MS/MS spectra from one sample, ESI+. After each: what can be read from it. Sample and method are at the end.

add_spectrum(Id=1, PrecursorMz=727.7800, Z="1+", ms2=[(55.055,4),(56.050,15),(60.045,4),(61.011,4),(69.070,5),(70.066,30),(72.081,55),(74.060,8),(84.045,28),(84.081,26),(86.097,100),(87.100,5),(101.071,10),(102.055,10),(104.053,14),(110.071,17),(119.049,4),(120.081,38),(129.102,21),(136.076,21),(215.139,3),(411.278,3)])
Ranked ion formulas (unconfirmed): C50H99N2+, score 0.60. Under C50H99N2+: assigned ions: 120.081 C8H10N+, 86.097 C5H12N+, 84.081 C5H10N+, 72.081 C4H10N+, 70.066 C4H8N+, 69.070 C5H9+, 56.050 C3H6N+. RT 305 s.

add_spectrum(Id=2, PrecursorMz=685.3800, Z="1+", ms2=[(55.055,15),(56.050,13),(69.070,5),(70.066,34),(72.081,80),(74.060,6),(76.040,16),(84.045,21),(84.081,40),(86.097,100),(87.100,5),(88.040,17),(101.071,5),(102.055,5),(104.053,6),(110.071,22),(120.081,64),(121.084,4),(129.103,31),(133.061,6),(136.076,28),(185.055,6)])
Fragments with one fitting formula: 136.076 C8H10NO+, 129.103 C6H13N2O+, 120.081 C8H10N+, 110.071 C5H8N3+, 101.071 C4H9N2O+, 88.040 C3H6NO2+, 86.097 C5H12N+, 84.081 C5H10N+, 84.045 C4H6NO+, 76.040 C2H6NO2+, 74.060 C3H8NO+, 72.081 C4H10N+, 70.066 C4H8N+, 69.070 C5H9+, 56.050 C3H6N+, 55.055 C4H7+. Commonly read as 136.076 (tyrosine immonium), 120.081 (phenylalanine immonium), 110.071 (histidine immonium), though other structures fit. RT 307 s.

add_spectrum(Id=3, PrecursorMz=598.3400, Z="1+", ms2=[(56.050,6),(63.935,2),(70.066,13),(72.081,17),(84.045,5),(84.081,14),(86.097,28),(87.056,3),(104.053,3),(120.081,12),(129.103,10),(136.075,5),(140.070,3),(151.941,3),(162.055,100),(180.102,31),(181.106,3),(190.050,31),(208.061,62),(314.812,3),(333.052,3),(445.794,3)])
Fragments with one fitting formula: 129.103 C6H13N2O+, 120.081 C8H10N+, 86.097 C5H12N+, 84.081 C5H10N+, 84.045 C4H6NO+, 72.081 C4H10N+, 70.066 C4H8N+, 56.050 C3H6N+. Commonly read as 86.097 (leucine or isoleucine immonium), though other structures fit. RT 318 s.

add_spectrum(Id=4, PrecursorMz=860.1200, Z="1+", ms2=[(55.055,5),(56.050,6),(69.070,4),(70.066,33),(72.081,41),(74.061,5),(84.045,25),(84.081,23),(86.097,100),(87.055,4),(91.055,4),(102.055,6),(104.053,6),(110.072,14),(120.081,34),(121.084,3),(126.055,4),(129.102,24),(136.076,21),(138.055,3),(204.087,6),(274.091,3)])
Fragments with one fitting formula: 136.076 C8H10NO+, 129.102 C6H13N2O+, 120.081 C8H10N+, 110.072 C5H8N3+, 102.055 C4H8NO2+, 86.097 C5H12N+, 84.081 C5H10N+, 84.045 C4H6NO+, 72.081 C4H10N+, 70.066 C4H8N+, 56.050 C3H6N+. Commonly read as 136.076 (tyrosine immonium), 120.081 (phenylalanine immonium), 86.097 (leucine or isoleucine immonium), though other structures fit. RT 322 s.

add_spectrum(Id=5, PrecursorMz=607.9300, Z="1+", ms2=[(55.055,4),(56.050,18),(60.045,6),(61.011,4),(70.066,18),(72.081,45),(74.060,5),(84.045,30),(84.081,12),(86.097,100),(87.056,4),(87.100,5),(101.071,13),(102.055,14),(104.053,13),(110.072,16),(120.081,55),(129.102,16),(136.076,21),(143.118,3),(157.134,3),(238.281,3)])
Fragments with one fitting formula: 136.076 C8H10NO+, 129.102 C6H13N2O+, 120.081 C8H10N+, 110.072 C5H8N3+, 102.055 C4H8NO2+, 101.071 C4H9N2O+, 86.097 C5H12N+, 84.081 C5H10N+, 84.045 C4H6NO+, 72.081 C4H10N+, 70.066 C4H8N+, 60.045 C2H6NO+, 56.050 C3H6N+. Commonly read as 136.076 (tyrosine immonium), 120.081 (phenylalanine immonium), 110.072 (histidine immonium), though other structures fit. RT 320 s.

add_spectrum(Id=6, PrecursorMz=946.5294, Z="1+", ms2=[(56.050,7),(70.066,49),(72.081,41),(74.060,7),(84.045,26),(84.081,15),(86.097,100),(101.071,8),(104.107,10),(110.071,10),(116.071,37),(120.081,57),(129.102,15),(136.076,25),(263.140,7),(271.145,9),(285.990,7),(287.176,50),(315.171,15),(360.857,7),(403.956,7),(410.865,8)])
Fragments with one fitting formula: 136.076 C8H10NO+, 129.102 C6H13N2O+, 120.081 C8H10N+, 116.071 C5H10NO2+, 110.071 C5H8N3+, 104.107 C5H14NO+, 101.071 C4H9N2O+, 86.097 C5H12N+, 84.081 C5H10N+, 84.045 C4H6NO+, 74.060 C3H8NO+, 72.081 C4H10N+, 70.066 C4H8N+, 56.050 C3H6N+. Commonly read as 136.076 (tyrosine immonium), 120.081 (phenylalanine immonium), 86.097 (leucine or isoleucine immonium), though other structures fit. RT 351 s.

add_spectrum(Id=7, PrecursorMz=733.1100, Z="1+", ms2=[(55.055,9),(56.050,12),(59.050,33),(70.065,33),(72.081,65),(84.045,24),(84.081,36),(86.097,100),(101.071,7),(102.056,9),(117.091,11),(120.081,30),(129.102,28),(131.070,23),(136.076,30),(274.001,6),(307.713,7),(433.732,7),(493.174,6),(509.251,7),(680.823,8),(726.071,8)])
Fragments with one fitting formula: 136.076 C8H10NO+, 131.070 C6H11O3+, 129.102 C6H13N2O+, 120.081 C8H10N+, 117.091 C6H13O2+, 102.056 C4H8NO2+, 101.071 C4H9N2O+, 86.097 C5H12N+, 84.081 C5H10N+, 84.045 C4H6NO+, 72.081 C4H10N+, 70.065 C4H8N+, 59.050 C3H7O+, 56.050 C3H6N+, 55.055 C4H7+. Commonly read as 136.076 (tyrosine immonium), 120.081 (phenylalanine immonium), 86.097 (leucine or isoleucine immonium), though other structures fit. RT 337 s.

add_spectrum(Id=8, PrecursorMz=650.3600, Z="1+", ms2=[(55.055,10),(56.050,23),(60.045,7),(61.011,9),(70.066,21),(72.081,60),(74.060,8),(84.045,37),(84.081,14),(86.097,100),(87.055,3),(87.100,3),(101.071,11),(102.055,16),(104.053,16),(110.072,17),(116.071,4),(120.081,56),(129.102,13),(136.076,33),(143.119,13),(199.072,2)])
Fragments with one fitting formula: 143.119 C7H15N2O+, 136.076 C8H10NO+, 129.102 C6H13N2O+, 120.081 C8H10N+, 110.072 C5H8N3+, 102.055 C4H8NO2+, 101.071 C4H9N2O+, 86.097 C5H12N+, 84.081 C5H10N+, 84.045 C4H6NO+, 74.060 C3H8NO+, 72.081 C4H10N+, 70.066 C4H8N+, 60.045 C2H6NO+, 56.050 C3H6N+, 55.055 C4H7+. Commonly read as 136.076 (tyrosine immonium), 120.081 (phenylalanine immonium), 110.072 (histidine immonium), though other structures fit. RT 329 s.

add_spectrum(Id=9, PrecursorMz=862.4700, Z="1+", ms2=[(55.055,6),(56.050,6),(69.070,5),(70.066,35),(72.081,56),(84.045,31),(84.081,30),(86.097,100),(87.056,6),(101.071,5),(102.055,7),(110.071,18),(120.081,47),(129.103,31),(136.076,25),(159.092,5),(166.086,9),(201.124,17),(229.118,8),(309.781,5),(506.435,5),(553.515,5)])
Fragments with one fitting formula: 159.092 C10H11N2+, 136.076 C8H10NO+, 129.103 C6H13N2O+, 120.081 C8H10N+, 110.071 C5H8N3+, 102.055 C4H8NO2+, 101.071 C4H9N2O+, 87.056 C3H7N2O+, 86.097 C5H12N+, 84.081 C5H10N+, 84.045 C4H6NO+, 72.081 C4H10N+, 70.066 C4H8N+, 69.070 C5H9+, 56.050 C3H6N+, 55.055 C4H7+. Commonly read as 136.076 (tyrosine immonium), 120.081 (phenylalanine immonium), 110.071 (histidine immonium), though other structures fit. RT 336 s.

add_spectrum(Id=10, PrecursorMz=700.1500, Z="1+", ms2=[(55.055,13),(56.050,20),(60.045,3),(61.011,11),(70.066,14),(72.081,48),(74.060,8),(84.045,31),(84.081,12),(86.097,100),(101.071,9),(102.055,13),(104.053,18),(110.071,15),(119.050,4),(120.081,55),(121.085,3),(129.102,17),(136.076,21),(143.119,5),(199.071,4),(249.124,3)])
Fragments with one fitting formula: 136.076 C8H10NO+, 129.102 C6H13N2O+, 120.081 C8H10N+, 110.071 C5H8N3+, 102.055 C4H8NO2+, 101.071 C4H9N2O+, 86.097 C5H12N+, 84.081 C5H10N+, 84.045 C4H6NO+, 74.060 C3H8NO+, 72.081 C4H10N+, 70.066 C4H8N+, 56.050 C3H6N+, 55.055 C4H7+. Commonly read as 136.076 (tyrosine immonium), 120.081 (phenylalanine immonium), 86.097 (leucine or isoleucine immonium), though other structures fit. RT 340 s.

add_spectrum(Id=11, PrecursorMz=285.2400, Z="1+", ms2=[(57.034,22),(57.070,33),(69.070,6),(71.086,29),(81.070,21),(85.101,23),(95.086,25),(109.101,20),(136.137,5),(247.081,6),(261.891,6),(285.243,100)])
Tentative composition C17H33O3+. Confidence 0.80. RT 334 s.
Assigned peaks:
- 285.243 precursor
- 109.101 C8H13+
- 95.086 C7H11+
- 85.101 C6H13+
- 81.070 C6H9+
- 71.086 C5H11+
- 69.070 C5H9+
- 57.070 C4H9+
- 57.034 C3H5O+

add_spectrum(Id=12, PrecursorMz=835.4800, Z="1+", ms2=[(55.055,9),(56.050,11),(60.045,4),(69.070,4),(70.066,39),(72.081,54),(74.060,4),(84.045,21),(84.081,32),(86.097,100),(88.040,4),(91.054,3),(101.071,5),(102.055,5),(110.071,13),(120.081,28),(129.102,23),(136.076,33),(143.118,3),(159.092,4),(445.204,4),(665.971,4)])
Fragments with one fitting formula: 136.076 C8H10NO+, 129.102 C6H13N2O+, 120.081 C8H10N+, 110.071 C5H8N3+, 102.055 C4H8NO2+, 86.097 C5H12N+, 84.081 C5H10N+, 84.045 C4H6NO+, 72.081 C4H10N+, 70.066 C4H8N+, 56.050 C3H6N+, 55.055 C4H7+. Commonly read as 136.076 (tyrosine immonium), 120.081 (phenylalanine immonium), 86.097 (leucine or isoleucine immonium), though other structures fit. RT 324 s.

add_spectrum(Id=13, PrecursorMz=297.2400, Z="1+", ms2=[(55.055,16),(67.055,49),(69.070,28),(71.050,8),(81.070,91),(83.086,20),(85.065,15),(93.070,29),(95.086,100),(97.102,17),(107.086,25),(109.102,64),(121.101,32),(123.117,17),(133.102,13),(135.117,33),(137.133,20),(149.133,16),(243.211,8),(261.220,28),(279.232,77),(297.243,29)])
Precursor loses 2 H2O to 261.220. Fragments with one fitting formula: 97.102 C7H13+, 95.086 C7H11+, 93.070 C7H9+, 85.065 C5H9O+, 83.086 C6H11+, 81.070 C6H9+, 71.050 C4H7O+, 69.070 C5H9+, 67.055 C5H7+, 55.055 C4H7+. RT 316 s.

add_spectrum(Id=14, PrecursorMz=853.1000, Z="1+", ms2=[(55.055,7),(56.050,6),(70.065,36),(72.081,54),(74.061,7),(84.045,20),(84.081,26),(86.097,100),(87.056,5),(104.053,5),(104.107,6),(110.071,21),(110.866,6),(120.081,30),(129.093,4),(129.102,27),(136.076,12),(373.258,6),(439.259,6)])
Fragments with one fitting formula: 136.076 C8H10NO+, 129.102 C6H13N2O+, 120.081 C8H10N+, 110.071 C5H8N3+, 104.107 C5H14NO+, 87.056 C3H7N2O+, 86.097 C5H12N+, 84.081 C5H10N+, 84.045 C4H6NO+, 74.061 C3H8NO+, 72.081 C4H10N+, 70.065 C4H8N+, 56.050 C3H6N+, 55.055 C4H7+. Commonly read as 120.081 (phenylalanine immonium), 110.071 (histidine immonium), 86.097 (leucine or isoleucine immonium), though other structures fit. RT 348 s.

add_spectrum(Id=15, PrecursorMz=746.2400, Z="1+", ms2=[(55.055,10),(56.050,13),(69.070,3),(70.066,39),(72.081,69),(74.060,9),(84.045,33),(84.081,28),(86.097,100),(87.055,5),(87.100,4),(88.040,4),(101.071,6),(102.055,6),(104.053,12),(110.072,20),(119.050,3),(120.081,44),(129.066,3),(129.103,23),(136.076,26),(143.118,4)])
Ranked ion formulas (unconfirmed): C34H40N3O16+, score 0.26. Fragments with one fitting formula: 136.076 C8H10NO+, 129.103 C6H13N2O+, 120.081 C8H10N+, 110.072 C5H8N3+, 102.055 C4H8NO2+, 101.071 C4H9N2O+, 87.055 C3H7N2O+, 86.097 C5H12N+, 84.081 C5H10N+, 84.045 C4H6NO+, 74.060 C3H8NO+, 72.081 C4H10N+, 70.066 C4H8N+, 56.050 C3H6N+, 55.055 C4H7+. Commonly read as 136.076 (tyrosine immonium), 120.081 (phenylalanine immonium), 110.072 (histidine immonium), though other structures fit. RT 314 s.

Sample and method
Species: Mus musculus
Acquired on: Q Exactive
Sample metadata: extract: methanol-water (1:1); material: caecum; method: reverse phase C18, positive ESI, Q Exactive
Study: ABX 3D Mouse Plates 1-16
Tags: 3DMouse
